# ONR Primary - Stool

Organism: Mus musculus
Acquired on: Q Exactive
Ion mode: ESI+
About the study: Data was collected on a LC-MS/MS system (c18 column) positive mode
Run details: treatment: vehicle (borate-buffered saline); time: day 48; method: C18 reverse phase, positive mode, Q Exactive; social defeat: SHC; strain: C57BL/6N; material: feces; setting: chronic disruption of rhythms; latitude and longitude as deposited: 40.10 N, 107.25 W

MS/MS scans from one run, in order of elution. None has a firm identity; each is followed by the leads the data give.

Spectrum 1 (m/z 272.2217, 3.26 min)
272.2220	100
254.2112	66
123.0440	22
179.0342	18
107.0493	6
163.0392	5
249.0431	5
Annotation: Tentatively COC(=O)CCCCCCCC1CCC(O)C(C)N1 (C15H29NO3, [M+H]+). Confidence 0.67.
Chance of each structure for C15H29NO3 [M+H]+: COC(=O)CCCCCCCC1CCC(O)C(C)N1, p=0.67; COC1CCC(CCC2NC(C)CCC2O)CC1O, p=0.03; not listed, p=0.30
Peak formulas, by exact mass: 272.2220 precursor; 254.2112 C15H28NO2+ (loss of H2O); 123.0440 C7H7O2+ (loss of C8H23NO); 107.0493 C7H7O+ (loss of C8H23NO2)

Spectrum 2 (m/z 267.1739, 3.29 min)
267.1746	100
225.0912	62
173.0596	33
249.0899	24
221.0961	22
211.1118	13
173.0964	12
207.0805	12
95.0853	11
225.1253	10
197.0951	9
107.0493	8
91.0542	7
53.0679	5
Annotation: Likely calcium adduct ion: CaC13H27N2O+. Confidence 0.55.

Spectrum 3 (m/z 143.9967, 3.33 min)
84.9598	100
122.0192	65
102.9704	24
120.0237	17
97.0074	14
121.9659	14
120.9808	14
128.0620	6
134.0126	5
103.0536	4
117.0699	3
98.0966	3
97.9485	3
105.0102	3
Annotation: Likely inorganic or metal-containing ion. This scan alone may not settle the call. Confidence 0.78.

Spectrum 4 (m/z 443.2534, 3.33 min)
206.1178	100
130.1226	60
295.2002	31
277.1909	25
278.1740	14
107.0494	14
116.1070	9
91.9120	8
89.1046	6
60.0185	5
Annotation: Likely formula C25H34N2O5 ([M+H]+, ion C25H35N2O5+). Confidence 0.80.
Chance of each structure for C25H34N2O5 [M+H]+: O=C(CCc1ccc(O)cc1)NCCCN(CCCCO)C(=O)CCc1ccc(O)cc1 (in silico), p=0.18; not listed, p=0.82
Peak formulas, by exact mass: 278.1740 C16H24NO3+ (loss of C9H11NO2); 277.1909 C16H25N2O2+ (loss of C9H10O3); 206.1178 C12H16NO2+; 130.1226 C7H16NO+; 116.1070 C6H14NO+; 107.0494 C7H7O+

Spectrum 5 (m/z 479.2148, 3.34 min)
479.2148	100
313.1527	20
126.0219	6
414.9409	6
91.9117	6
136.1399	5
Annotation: Tentative composition C25H32N2NaO6+. Confidence 0.66.
Peak formulas, by exact mass: 479.2148 precursor; 313.1527 C16H22N2NaO3+ (loss of C9H10O3)

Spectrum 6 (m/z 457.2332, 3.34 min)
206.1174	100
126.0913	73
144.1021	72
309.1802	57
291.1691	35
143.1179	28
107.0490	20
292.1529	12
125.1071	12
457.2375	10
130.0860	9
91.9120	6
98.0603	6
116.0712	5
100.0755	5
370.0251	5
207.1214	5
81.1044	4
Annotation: Tentative composition C25H33N2O6+. Confidence 0.50.
Chance of each structure for C25H32N2O6 [M+H]+: O=C(O)CCCN(CCCNC(=O)CCc1ccc(O)cc1)C(=O)CCc1ccc(O)cc1 (in silico), p=0.12; not listed, p=0.88
Peak formulas, by exact mass: 457.2375 precursor; 309.1802 C16H25N2O4+ (loss of C9H8O2); 206.1174 C12H16NO2+; 144.1021 C7H14NO2+; 143.1179 C7H15N2O+; 130.0860 C6H12NO2+; 126.0913 C7H12NO+; 125.1071 C7H13N2+; 116.0712 C5H10NO2+; 107.0490 C7H7O+; 100.0755 C5H10NO+; 98.0603 C5H8NO+

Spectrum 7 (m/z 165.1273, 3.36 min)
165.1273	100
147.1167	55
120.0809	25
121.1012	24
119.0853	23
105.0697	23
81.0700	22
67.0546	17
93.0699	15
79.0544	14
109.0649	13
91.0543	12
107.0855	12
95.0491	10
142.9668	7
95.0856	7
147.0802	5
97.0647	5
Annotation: Precursor loses H2O to 147.1167, C2H6O to 119.0853, C4H8 to 109.0649. Low-mass fragments fit 147.1167 C11H15+, 121.1012 C9H13+, 120.0809 C8H10N+, 119.0853 C9H11+, 109.0649 C7H9O+, 107.0855 C8H11+, 105.0697 C8H9+, 97.0647 C6H9O+, 95.0856 C7H11+, 95.0491 C6H7O+, 93.0699 C7H9+, 91.0543 C7H7+, 81.0700 C6H9+, 79.0544 C6H7+, 67.0546 C5H7+.

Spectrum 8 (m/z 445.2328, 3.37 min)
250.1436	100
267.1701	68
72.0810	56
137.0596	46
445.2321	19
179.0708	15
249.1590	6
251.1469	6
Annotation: Tentatively JBIR-94, COc1cc(CCC(=O)NCCCCNC(=O)CCc2ccc(O)c(OC)c2)ccc1O (C24H32N2O6, [M+H]+). Likely class: Phenols. Confidence 0.70.
Chance of each structure for C24H32N2O6 [M+H]+: JBIR-94, COc1cc(CCC(=O)NCCCCNC(=O)CCc2ccc(O)c(OC)c2)ccc1O, p=0.70; not listed, p=0.30
Peak formulas, by exact mass: 445.2321 precursor; 267.1701 C14H23N2O3+ (loss of C10H10O3); 250.1436 C14H20NO3+ (loss of C10H13NO3); 249.1590 C14H21N2O2+ (loss of C10H12O4); 179.0708 C10H11O3+; 137.0596 C8H9O2+; 72.0810 C4H10N+

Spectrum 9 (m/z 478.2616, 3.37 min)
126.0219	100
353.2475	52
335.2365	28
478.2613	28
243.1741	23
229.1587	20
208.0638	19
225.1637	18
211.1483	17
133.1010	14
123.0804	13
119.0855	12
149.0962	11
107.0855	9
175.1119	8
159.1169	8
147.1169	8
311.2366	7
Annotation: Likely formula C26H43NO7S ([M+H-2H2O]+, ion C26H40NO5S+). Likely class: Steroids and steroid derivatives. Confidence 0.74.
Chance of each structure: CC(CCC(=O)NCCS(=O)(=O)O)C1CCC2C3C=CC4CC(=O)CCC4(C)C3CC(O)C12C as [M+H-H2O]+ (in silico), p=0.07; CC(CCC(=O)NCCS(=O)(=O)O)C1CCC2=C3CCC4CC(=O)CCC4(C)C3C=CC21C as [M+H]+ (in silico), p=0.04; not listed, p=0.89
Peak formulas, by exact mass: 478.2613 precursor; 353.2475 C24H33O2+ (loss of C2H7NO3S); 335.2365 C24H31O+ (loss of C2H9NO4S); 311.2366 C22H31O+ (loss of C4H9NO4S); 243.1741 C17H23O+; 229.1587 C16H21O+; 225.1637 C17H21+; 211.1483 C16H19+; 208.0638 C7H14NO4S+; 175.1119 C12H15O+; 159.1169 C12H15+; 149.0962 C10H13O+; 147.1169 C11H15+; 133.1010 C10H13+; 126.0219 C2H8NO3S+; 123.0804 C8H11O+; 119.0855 C9H11+; 107.0855 C8H11+

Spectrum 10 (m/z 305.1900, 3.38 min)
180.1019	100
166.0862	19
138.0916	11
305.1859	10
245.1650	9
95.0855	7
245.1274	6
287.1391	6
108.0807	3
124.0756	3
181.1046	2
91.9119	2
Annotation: Low-mass fragments fit 95.0855 C7H11+.

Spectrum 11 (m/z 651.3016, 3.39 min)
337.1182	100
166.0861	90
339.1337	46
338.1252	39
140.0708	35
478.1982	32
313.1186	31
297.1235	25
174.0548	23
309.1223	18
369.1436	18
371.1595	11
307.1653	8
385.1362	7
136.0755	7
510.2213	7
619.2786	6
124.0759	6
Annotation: Likely formula C34H42N4O9 ([M+H]+, ion C34H43N4O9+). Confidence 0.87.
Peak formulas, by exact mass: 478.1982 C26H28N3O6+ (loss of C8H15NO3); 385.1362 C15H21N4O8+; 371.1595 C20H23N2O5+; 369.1436 C20H21N2O5+; 339.1337 C19H19N2O4+; 338.1252 C19H18N2O4+•; 337.1182 C19H17N2O4+; 313.1186 C17H17N2O4+; 309.1223 C18H17N2O3+; 307.1653 C16H23N2O4+; 297.1235 C17H17N2O3+; 174.0548 C10H8NO2+; 166.0861 C9H12NO2+; 140.0708 C7H10NO2+; 136.0755 C8H10NO+; 124.0759 C7H10NO+

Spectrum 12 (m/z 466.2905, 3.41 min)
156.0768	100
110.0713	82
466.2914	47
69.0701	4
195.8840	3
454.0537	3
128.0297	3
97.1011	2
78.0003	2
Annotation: Likely formula C24H39N3O6 ([M+H]+, ion C24H40N3O6+). Likely class: Carboxylic acids and derivatives. This scan alone may not settle the call. Confidence 0.74.
Peak formulas, by exact mass: 466.2914 precursor; 156.0768 C6H10N3O2+; 110.0713 C5H8N3+

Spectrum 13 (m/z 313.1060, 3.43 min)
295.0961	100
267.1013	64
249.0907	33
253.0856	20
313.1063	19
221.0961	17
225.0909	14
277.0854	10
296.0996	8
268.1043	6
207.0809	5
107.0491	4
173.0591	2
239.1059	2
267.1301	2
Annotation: Likely formula C18H16O5 ([M+H]+, ion C18H17O5+). Confidence 0.90.
Peak formulas, by exact mass: 313.1063 precursor; 295.0961 C18H15O4+ (loss of H2O); 277.0854 C18H13O3+ (loss of 2 H2O); 267.1013 C17H15O3+ (loss of CH2O2); 253.0856 C16H13O3+ (loss of C2H4O2); 249.0907 C17H13O2+ (loss of CH2O2 + H2O); 225.0909 C15H13O2+ (loss of C3H4O3); 221.0961 C16H13O+ (loss of C2H4O4); 207.0809 C15H11O+ (loss of C3H6O4); 107.0491 C7H7O+

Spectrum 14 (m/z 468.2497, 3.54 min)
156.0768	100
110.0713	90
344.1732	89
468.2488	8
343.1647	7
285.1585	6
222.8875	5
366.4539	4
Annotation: Tentative formulas, best first: C26H34N3O5+ (score 0.10, explains 83%). Low-mass fragments fit 156.0768 C6H10N3O2+, 110.0713 C5H8N3+.

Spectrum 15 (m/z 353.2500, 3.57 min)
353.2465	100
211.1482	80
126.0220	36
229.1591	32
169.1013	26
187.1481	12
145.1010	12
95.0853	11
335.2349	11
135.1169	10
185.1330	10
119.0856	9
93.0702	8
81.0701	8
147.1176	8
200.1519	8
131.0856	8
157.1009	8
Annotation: Low-mass fragments fit 145.1010 C11H13+, 135.1169 C10H15+, 131.0856 C10H11+, 119.0856 C9H11+, 95.0853 C7H11+, 93.0702 C7H9+, 81.0701 C6H9+.

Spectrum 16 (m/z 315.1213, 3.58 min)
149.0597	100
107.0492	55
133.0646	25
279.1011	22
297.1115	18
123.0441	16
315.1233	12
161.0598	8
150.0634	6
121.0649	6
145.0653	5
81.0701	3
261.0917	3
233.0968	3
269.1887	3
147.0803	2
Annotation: Likely formula C18H18O5 ([M+H]+, ion C18H19O5+). Likely class: Furanoid lignans. Confidence 0.99.
Chance of each structure for C18H18O5 [M+H]+: 4-Hydroxyenterolactone, O=C1OCC(Cc2cccc(O)c2)C1Cc1ccc(O)c(O)c1, p=0.23; 4'-Hydroxyenterolactone, O=C1OCC(Cc2ccc(O)c(O)c2)C1Cc1cccc(O)c1, p=0.20; 5-Hydroxyenterolactone, O=C1OCC(Cc2cccc(O)c2)C1Cc1cc(O)cc(O)c1, p=0.06; 2'-Hydroxyenterolactone, O=C1OCC(Cc2cccc(O)c2O)C1Cc1cccc(O)c1, p=0.05; not listed, p=0.46
Peak formulas, by exact mass: 315.1233 precursor; 297.1115 C18H17O4+ (loss of H2O); 279.1011 C18H15O3+ (loss of 2 H2O); 161.0598 C10H9O2+ (loss of C8H10O3); 149.0597 C9H9O2+ (loss of C9H10O3); 145.0653 C10H9O+ (loss of C8H10O4); 133.0646 C9H9O+ (loss of C9H10O4); 123.0441 C7H7O2+ (loss of C11H12O3); 121.0649 C8H9O+ (loss of C10H10O4); 107.0492 C7H7O+

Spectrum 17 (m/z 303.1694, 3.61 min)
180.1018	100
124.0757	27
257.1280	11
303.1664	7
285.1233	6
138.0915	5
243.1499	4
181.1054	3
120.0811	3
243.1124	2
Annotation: Tentative composition C17H23N2O3+. Confidence 0.53.
Peak formulas, by exact mass: 257.1280 C15H17N2O2+ (loss of C2H6O); 180.1018 C10H14NO2+ (loss of C7H9NO); 138.0915 C8H12NO+ (loss of C9H11NO2); 124.0757 C7H10NO+ (loss of C10H13NO2)

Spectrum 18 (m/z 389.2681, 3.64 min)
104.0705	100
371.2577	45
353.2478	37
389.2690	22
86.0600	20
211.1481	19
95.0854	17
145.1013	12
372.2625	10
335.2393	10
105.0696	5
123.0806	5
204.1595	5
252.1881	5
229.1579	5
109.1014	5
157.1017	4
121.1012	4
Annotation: Ion formula C24H37O4+; adduct and structure open. Likely class: Steroids and steroid derivatives. Confidence 0.91.
Peak formulas, by exact mass: 389.2690 precursor; 371.2577 C24H35O3+ (loss of H2O); 353.2478 C24H33O2+ (loss of 2 H2O); 229.1579 C16H21O+ (loss of C8H16O3); 211.1481 C16H19+ (loss of C8H18O4); 157.1017 C12H13+; 145.1013 C11H13+; 123.0806 C8H11O+; 121.1012 C9H13+; 109.1014 C8H13+; 105.0696 C8H9+; 95.0854 C7H11+

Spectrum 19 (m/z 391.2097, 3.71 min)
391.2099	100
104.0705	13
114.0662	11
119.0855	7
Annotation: Tentative composition C20H32NaO6+. This scan alone may not settle the call.

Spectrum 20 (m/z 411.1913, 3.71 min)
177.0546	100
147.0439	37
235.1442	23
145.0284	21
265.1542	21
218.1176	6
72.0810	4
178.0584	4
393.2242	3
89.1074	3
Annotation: Likely COc1cc(C=CC(=O)NCCCCNC(=O)C=Cc2ccc(O)cc2)ccc1O (C23H26N2O5, [M+H]+). Likely class: Cinnamic acids and derivatives. Confidence 0.71.
Chance of each structure for C23H26N2O5 [M+H]+: COc1cc(C=CC(=O)NCCCCNC(=O)C=Cc2ccc(O)cc2)ccc1O, p=0.71; Coumaroyl feruloylputrescine, COc1cc(C=CC(=O)N(CCCCN)C(=O)C=Cc2ccc(O)cc2)ccc1O, p=0.04; not listed, p=0.25
Peak formulas, by exact mass: 265.1542 C14H21N2O3+ (loss of C9H6O2); 235.1442 C13H19N2O2+ (loss of C10H8O3); 218.1176 C13H16NO2+ (loss of C10H11NO3); 177.0546 C10H9O3+ feruloyl acylium; 147.0439 C9H7O2+ coumaroyl acylium; 145.0284 C9H5O2+

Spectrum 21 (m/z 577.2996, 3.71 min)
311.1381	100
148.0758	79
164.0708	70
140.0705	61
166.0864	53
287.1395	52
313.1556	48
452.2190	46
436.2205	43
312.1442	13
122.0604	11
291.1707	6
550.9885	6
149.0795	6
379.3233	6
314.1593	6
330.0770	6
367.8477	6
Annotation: Tentative composition C32H41N4O6+. Confidence 0.58.
Peak formulas, by exact mass: 452.2190 C25H30N3O5+ (loss of C7H11NO); 330.0770 C20H12NO4+; 313.1556 C18H21N2O3+; 311.1381 C18H19N2O3+; 291.1707 C16H23N2O3+; 287.1395 C16H19N2O3+; 166.0864 C9H12NO2+; 164.0708 C9H10NO2+; 148.0758 C9H10NO+; 140.0705 C7H10NO2+; 122.0604 C7H8NO+

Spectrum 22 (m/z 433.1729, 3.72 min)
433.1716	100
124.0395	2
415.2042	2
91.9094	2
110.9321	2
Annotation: Tentative composition C23H26N2NaO5+.

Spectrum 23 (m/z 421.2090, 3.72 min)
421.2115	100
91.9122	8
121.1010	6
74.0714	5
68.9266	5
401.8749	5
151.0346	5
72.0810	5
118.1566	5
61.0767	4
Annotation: Tentative composition C23H30N2NaO4+. This scan alone may not settle the call.

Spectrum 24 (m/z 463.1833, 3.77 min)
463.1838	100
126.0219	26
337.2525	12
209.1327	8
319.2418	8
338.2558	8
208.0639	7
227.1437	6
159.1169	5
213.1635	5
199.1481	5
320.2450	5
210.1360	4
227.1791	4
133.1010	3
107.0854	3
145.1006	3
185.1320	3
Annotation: Low-mass fragments fit 159.1169 C12H15+, 145.1006 C11H13+, 133.1010 C10H13+, 107.0854 C8H11+.

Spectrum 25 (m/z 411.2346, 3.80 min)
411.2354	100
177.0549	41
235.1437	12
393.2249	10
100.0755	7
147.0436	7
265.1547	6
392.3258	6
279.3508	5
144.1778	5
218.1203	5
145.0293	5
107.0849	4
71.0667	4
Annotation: Tentative composition C20H36NaO7+. This scan alone may not settle the call. Confidence 0.69.
Peak formulas, by exact mass: 411.2354 precursor; 393.2249 C20H34NaO6+ (loss of H2O); 177.0549 C10H9O3+; 147.0436 C9H7O2+; 145.0293 C9H5O2+; 107.0849 C8H11+
